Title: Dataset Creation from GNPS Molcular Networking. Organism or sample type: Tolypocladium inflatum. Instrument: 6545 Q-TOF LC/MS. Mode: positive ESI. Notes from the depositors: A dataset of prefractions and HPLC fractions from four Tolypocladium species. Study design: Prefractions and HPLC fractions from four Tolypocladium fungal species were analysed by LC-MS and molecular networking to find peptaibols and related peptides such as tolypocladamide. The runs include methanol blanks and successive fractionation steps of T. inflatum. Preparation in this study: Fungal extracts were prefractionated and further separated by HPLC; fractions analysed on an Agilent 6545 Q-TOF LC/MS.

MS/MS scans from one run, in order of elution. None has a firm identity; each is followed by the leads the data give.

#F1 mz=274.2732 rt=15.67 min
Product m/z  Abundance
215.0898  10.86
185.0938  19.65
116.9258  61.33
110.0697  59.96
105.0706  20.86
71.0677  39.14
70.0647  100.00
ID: Ion formula probably C16H36NO2+. Some main peaks are unassigned, so the spectrum may be mixed.

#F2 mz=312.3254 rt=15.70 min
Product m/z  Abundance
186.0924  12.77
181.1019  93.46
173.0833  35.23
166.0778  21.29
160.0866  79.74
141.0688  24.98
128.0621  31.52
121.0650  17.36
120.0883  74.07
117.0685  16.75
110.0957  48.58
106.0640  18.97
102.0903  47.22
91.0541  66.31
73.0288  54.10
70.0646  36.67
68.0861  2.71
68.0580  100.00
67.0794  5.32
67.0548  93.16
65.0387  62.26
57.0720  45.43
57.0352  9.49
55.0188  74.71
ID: Ion formula C20H42NO+; adduct and structure open. A better scan would help confirm this.

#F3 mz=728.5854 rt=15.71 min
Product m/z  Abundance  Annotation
728.5876  100.00  C38H82NO11+ (precursor)
712.5654  1.33
711.5662  5.64
635.4238  0.94
635.3791  3.57
611.4787  2.38
589.5180  1.74
555.5154  0.99
518.2968  9.58
515.3483  1.23
456.8621  3.52
409.2833  2.40
406.9439  1.23
377.3045  1.56  C24H41O3+
375.2291  3.75
365.2524  3.29  C18H37O7+
285.2776  1.04
282.8236  1.43
265.1667  1.60
241.2557  4.81
190.1475  1.87
189.1567  5.33
184.0752  1.30  C12H10NO+
183.1721  5.90
177.1105  8.17
175.1008  4.73
145.1207  20.78
135.1010  9.86  C6H15O3+
133.0854  30.74
117.0911  11.32  C6H13O2+
99.1171  2.49  C7H15+
89.0602  22.68
87.0435  1.91  C4H7O2+
73.0648  10.86  C4H9O+
71.0843  13.34
57.0703  4.75  C4H9+
ID: [M+NH4]+ of C38H78O11; a weak lead is CCCCCCCCCCCCCCCCCCOCCOCCOCCOCCOCCOCCOCCOCCOCCOCCO or something close to it.
Structure candidates for C38H78O11 [M+NH4]+, most likely first: 0.54 CCCCCCCCCCCCCCCCCCOCCOCCOCCOCCOCCOCCOCCOCCOCCOCCO | 0.46 not listed

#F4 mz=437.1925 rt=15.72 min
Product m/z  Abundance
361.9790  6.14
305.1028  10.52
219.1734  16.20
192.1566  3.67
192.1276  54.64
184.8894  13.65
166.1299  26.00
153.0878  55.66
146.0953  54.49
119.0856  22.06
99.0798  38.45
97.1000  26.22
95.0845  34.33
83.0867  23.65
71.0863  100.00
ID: Ion formula probably C24H30NaO6+. A better scan would help confirm this.

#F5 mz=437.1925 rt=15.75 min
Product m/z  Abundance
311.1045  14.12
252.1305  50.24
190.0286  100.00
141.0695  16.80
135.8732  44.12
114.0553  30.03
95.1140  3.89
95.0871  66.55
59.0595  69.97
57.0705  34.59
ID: Ion formula probably C24H30NaO6+. A better scan would help confirm this. Some main peaks are unassigned, so the spectrum may be mixed.

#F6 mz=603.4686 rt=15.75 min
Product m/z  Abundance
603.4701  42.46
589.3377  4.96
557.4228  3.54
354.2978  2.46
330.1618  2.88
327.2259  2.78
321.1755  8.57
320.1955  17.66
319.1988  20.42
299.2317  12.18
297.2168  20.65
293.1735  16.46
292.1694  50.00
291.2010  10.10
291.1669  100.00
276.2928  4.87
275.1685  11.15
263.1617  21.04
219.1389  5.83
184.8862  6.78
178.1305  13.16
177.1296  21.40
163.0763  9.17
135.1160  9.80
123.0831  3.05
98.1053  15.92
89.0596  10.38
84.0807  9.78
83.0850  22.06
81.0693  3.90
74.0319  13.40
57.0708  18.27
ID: Small ions: 89.0596 C4H9O2+, 84.0807 C5H10N+, 83.0850 C6H11+.

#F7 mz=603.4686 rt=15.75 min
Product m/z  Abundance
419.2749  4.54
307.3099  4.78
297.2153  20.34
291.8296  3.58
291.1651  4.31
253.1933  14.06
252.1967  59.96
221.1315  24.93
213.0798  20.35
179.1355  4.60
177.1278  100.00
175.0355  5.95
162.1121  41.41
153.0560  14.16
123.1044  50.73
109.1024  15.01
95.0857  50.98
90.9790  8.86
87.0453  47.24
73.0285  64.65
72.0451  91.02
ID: Small ions: 95.0857 C7H11+, 73.0285 C3H5O2+, 72.0451 C3H6NO+.

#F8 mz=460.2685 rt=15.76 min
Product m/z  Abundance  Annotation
319.1118  3.23
154.0942  6.29
136.0830  5.87
135.0795  15.76
133.0646  2.24
120.0890  17.79
119.0853  100.00  C9H11+
111.0439  6.09  C6H7O2+
107.0847  13.09
99.0419  2.76
79.0532  2.26
78.0472  2.55
71.0863  2.20
71.0489  6.27  C4H7O+
69.0348  7.74
68.0493  5.52  C4H6N+
55.0191  7.33
ID: Ion formula probably C26H38NO6+. A better scan would help confirm this.

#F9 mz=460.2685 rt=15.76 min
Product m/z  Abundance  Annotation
221.1052  5.24
174.1225  6.32
136.0847  7.29
120.0886  10.91
119.0859  81.54  C9H11+
115.0536  3.81
110.9539  14.84
108.0922  5.50
107.0861  100.00  C8H11+
105.0698  20.65  C8H9+
99.0444  7.42  C5H7O2+
92.0604  3.23
91.0550  21.62  C7H7+
86.0322  11.35
73.0292  19.91  C3H5O2+
71.0487  4.85  C4H7O+
69.0328  3.22
57.0697  15.97  C4H9+
55.0551  9.83  C4H7+
55.0187  11.33  C3H3O+
ID: Ion formula probably C26H38NO6+. A better scan would help confirm this.

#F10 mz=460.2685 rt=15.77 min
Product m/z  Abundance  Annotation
386.2997  2.84
201.0326  7.64
136.0830  7.20
135.0797  47.85  C9H11O+
133.0874  3.42
120.0886  17.48
119.0848  100.00  C9H11+
107.0848  17.37  C8H11+
103.0545  10.75  C8H7+
103.0367  4.49
89.0576  5.39
85.0288  7.80  C4H5O2+
83.0479  14.36
73.0655  8.56  C4H9O+
73.0274  15.83
69.0326  9.84  C4H5O+
65.0380  10.56  C5H5+
62.0319  10.34
53.0384  4.03  C4H5+
ID: Ion formula probably C26H38NO6+. A better scan would help confirm this.

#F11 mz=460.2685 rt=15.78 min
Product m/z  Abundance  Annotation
146.1032  5.12
142.0745  2.96
136.0832  14.38
120.0881  17.31
119.0850  100.00  C9H11+
117.0686  7.98
111.0417  5.75
108.0878  4.29
107.0866  17.02  C8H11+
105.0678  14.59
91.0600  6.94
85.0284  13.90  C4H5O2+
83.0497  14.03  C5H7O+
81.0326  2.35
73.0270  6.91
69.0326  24.60
61.0280  14.81  C2H5O2+
55.0537  4.08  C4H7+
ID: Ion formula probably C26H38NO6+. A better scan would help confirm this.

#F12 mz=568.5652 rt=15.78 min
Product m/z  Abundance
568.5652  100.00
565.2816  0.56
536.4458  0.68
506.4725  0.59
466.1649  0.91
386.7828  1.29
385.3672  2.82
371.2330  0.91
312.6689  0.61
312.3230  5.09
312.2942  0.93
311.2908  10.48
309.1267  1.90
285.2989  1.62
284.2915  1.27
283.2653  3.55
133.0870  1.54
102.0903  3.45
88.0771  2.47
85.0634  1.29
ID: Ion formula probably C36H74NO3+.

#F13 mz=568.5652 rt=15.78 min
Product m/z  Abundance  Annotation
568.5654  18.76  C36H74NO3+ (precursor)
433.3443  2.50
367.0973  8.29
341.3560  7.31
339.3173  3.23
333.1561  9.81
330.3334  19.38
313.3347  3.37
313.1448  5.88
312.3256  82.71  C20H42NO+
312.2951  68.60
312.2209  7.39
311.2933  100.00
303.3023  16.03
302.3047  9.89  C18H40NO2+
286.3013  10.22
285.9820  7.48
285.3014  17.27
285.2702  14.47
284.6845  3.35
284.2942  91.11  C18H38NO+
284.2656  23.84
283.2625  90.92  C18H35O2+
256.2084  12.67
148.9113  5.29
109.0982  10.21
102.0900  64.40
97.0998  12.23
89.0587  34.64
88.0763  92.33
85.1012  28.42  C6H13+
85.0644  17.43  C5H9O+
85.0288  11.84  C4H5O2+
83.0849  14.32  C6H11+
70.0642  26.49
57.0706  44.58  C4H9+
ID: Ion formula C36H74NO3+; adduct and structure open. A better scan would help confirm this.

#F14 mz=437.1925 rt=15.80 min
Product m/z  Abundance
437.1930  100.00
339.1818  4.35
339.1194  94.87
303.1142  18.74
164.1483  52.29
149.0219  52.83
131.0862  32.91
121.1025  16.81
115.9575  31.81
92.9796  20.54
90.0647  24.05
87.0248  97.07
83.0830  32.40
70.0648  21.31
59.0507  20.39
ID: Small ions: 131.0862 C10H11+, 70.0648 C4H8N+. Commonly read as 70.0648 (proline immonium), though other structures fit.

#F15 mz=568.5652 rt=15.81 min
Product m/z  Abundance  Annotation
568.5662  12.57  C36H74NO3+ (precursor)
425.3094  3.96
340.3597  3.50
314.3320  7.54
313.3291  18.80
312.3240  33.54
312.2947  28.74
311.2931  73.73
311.2642  5.81
302.3706  2.77
285.2997  9.39
284.2941  100.00  C18H38NO+
284.2679  11.14
283.2626  49.00  C18H35O2+
255.2303  9.97
195.0961  4.10
177.1611  4.67
163.1442  4.58
151.1479  5.73  C11H19+
149.1337  2.96
102.0914  44.78
95.0840  5.56
90.0908  2.75
89.0603  9.02
88.0746  16.52
85.1010  5.63  C6H13+
83.0845  2.78
71.0859  23.01  C5H11+
70.0644  6.84
57.0703  22.49  C4H9+
ID: Ion formula C36H74NO3+; adduct and structure open. A better scan would help confirm this.

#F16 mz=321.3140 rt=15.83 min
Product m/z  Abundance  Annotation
278.1253  6.60
186.0872  3.26
163.1140  3.55
143.1222  2.19
140.1081  4.11
121.0995  2.19
119.0849  5.25  C9H11+
109.1029  2.53
107.0848  6.41  C8H11+
97.0620  5.51
95.0844  25.78
93.0683  14.87
86.0959  8.18
84.0510  2.11
83.0841  8.09
82.0736  10.03
81.0684  41.63
80.0565  4.32
79.0539  9.60  C6H7+
77.0389  6.60  C6H5+
70.0752  4.54
70.0363  4.12
69.0700  33.45  C5H9+
67.0543  30.81  C5H7+
58.0728  5.14
57.0701  20.45  C4H9+
55.0545  100.00  C4H7+
ID: Ion formula probably C22H41O+. A better scan would help confirm this.
